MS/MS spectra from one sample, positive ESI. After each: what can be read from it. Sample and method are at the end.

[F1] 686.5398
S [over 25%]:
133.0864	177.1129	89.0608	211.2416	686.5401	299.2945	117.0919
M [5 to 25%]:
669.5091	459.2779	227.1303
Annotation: C35H76NO11+; most likely C35H72O11 as [M+NH4]+. No structure assigned. Elutes at 448 s.
Structure candidates for C35H72O11 [M+NH4]+, most likely first: CCCCCCCCCCCCCCCOCCOCCOCCOCCOCCOCCOCCOCCOCCOCCO 0.45; not listed 0.55
Annotated peaks: 117.0919 C6H13O2+; 133.0864 C6H13O3+; 177.1129 C8H17O4+; 211.2416 C15H31+; 227.1303 C15H17NO+•; 299.2945 C19H39O2+; 459.2779 C20H43O11+; 686.5401 C35H76NO11+ (precursor)

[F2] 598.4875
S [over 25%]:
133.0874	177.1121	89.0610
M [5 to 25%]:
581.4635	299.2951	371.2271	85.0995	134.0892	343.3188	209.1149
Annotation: C31H68NO9+; most likely C31H64O9 as [M+NH4]+. No structure assigned. Elutes at 451 s.

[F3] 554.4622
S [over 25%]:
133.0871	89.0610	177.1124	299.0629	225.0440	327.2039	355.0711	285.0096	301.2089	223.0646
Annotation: No annotation. Elutes at 452 s.

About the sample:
Species: Homo sapiens
Acquired on: maXis
Time: lab visit
Clinical group: transplant recipients, chronic illness
Method: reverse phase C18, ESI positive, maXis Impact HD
Extract: methanol 100%
Side: Right
Treatment: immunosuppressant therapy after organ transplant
Material: face skin swab
Data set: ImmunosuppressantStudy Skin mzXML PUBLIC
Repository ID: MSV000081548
